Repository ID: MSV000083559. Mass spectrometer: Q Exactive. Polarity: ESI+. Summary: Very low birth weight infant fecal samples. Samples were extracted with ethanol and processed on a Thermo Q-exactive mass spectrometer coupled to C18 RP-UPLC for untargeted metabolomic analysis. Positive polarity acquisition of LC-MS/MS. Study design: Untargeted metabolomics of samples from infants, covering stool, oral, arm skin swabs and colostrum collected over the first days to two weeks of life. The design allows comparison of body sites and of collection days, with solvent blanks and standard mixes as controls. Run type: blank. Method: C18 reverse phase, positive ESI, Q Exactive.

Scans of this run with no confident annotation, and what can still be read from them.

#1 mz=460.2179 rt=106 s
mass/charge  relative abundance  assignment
460.217  45.7  C21H34NO10+ (precursor)
261.119  4.0
260.113  75.3  C11H18NO6+
228.123  4.5  C11H18NO4+
213.855  3.8
203.111  8.3
203.055  16.4  C8H11O6+
202.107  100.0  C9H16NO4+
145.050  20.5  C6H9O4+
123.117  45.5  C9H15+
102.091  4.0  C5H12NO+
93.001  3.3
84.081  5.8  C5H10N+
81.070  8.7  C6H9+
64.978  4.0
Interpretation: Tentative composition C21H34NO10+.
Structure candidates for C21H33NO10 [M+H]+, most likely first: CC1(C)CC(OC(=O)CCC(=O)O)CC(C)(C)N1CCOC(=O)CCC(=O)OCC(=O)O (in silico), p=11%; none of these, p=89%

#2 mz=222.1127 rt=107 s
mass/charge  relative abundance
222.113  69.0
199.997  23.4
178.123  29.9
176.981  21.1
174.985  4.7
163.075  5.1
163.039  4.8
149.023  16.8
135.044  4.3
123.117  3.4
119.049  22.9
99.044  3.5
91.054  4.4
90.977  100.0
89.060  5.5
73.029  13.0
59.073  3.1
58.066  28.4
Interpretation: Tentative composition C12H16NO3+.

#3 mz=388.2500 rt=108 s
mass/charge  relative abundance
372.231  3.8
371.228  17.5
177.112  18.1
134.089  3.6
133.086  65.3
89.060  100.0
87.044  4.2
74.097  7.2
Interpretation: Formula candidates: C20H38NO4S+ (score 0.20, explains 84%). Low-mass fragments fit 89.060 C4H9O2+, 74.097 C4H12N+.

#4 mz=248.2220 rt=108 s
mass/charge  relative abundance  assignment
248.222  15.5  C13H30NO3+ (precursor)
161.097  3.5
124.087  14.0
107.090  3.8
106.086  100.0  C4H12NO2+
88.076  9.3  C4H10NO+
57.070  6.7  C4H9+
Interpretation: Likely formula C13H29NO3 ([M+H]+, ion C13H30NO3+).

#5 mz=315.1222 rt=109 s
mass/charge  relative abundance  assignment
150.063  11.1
149.060  100.0  C9H9O2+ (piece *CCOC(=O)c1ccccc1)
123.117  4.0
105.034  15.4  C7H5O+ benzoyl
102.091  10.9
Interpretation: [M+H]+ of C18H18O5, probably Diethylene glycol dibenzoate, O=C(OCCOCCOC(=O)c1ccccc1)c1ccccc1.
Structure candidates for C18H18O5 [M+H]+, most likely first: Diethylene glycol dibenzoate, O=C(OCCOCCOC(=O)c1ccccc1)c1ccccc1, p=84%; none of these, p=16%

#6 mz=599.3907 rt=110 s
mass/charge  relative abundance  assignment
599.391  45.4  C31H55N2O9+ (precursor)
499.301  4.9  C25H43N2O8+
385.270  6.0  C20H37N2O5+
302.196  9.8  C15H28NO5+
299.204  7.2
298.201  47.4  C16H28NO4+
285.181  12.4  C14H25N2O4+
245.150  3.8
242.138  5.1  C12H20NO4+
227.139  5.6  C11H19N2O3+
217.126  11.3
216.123  97.9  C10H18NO4+
202.107  17.8  C9H16NO4+
185.173  7.7
184.170  100.0  C11H22NO+
166.159  13.6  C11H20N+
162.076  3.5
159.065  22.6  C7H11O4+
128.107  4.5  C7H14NO+
123.117  37.5  C9H15+
116.107  4.9  C6H14NO+
115.039  8.3  C5H7O3+
110.097  4.1  C7H12N+
102.092  8.4  C5H12NO+
99.044  3.8
85.065  4.2  C5H9O+
84.081  53.6  C5H10N+
81.070  9.7  C6H9+
Interpretation: Tentative composition C31H55N2O9+.

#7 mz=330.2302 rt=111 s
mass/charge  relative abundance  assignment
330.228  74.8  C17H32NO5+ (precursor)
230.139  19.9  C11H20NO4+
208.129  3.2
207.125  24.6
202.107  3.1
197.079  9.5
193.139  3.5
190.109  3.0
165.114  13.6  C10H15NO+•
165.055  5.8  C9H9O3+
149.061  8.9  C9H9O2+
148.086  3.0
131.126  4.6
130.123  100.0  C7H16NO+
124.120  3.8
124.087  12.5
123.117  48.9  C9H15+
123.042  4.2
102.092  3.6
98.984  4.4
90.091  11.5  C4H12NO+
84.081  5.5  C5H10N+
81.070  10.7  C6H9+
57.070  3.4
Interpretation: Tentative composition C17H32NO5+. A better scan would help confirm this.

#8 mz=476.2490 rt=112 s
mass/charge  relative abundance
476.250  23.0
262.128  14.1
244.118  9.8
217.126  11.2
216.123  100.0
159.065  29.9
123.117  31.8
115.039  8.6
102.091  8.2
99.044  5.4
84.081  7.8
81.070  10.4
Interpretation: Formula candidates: C22H38NO10+ (score 0.49, explains 88%). Low-mass fragments fit 123.117 C9H15+, 115.039 C5H7O3+, 84.081 C5H10N+, 81.070 C6H9+.
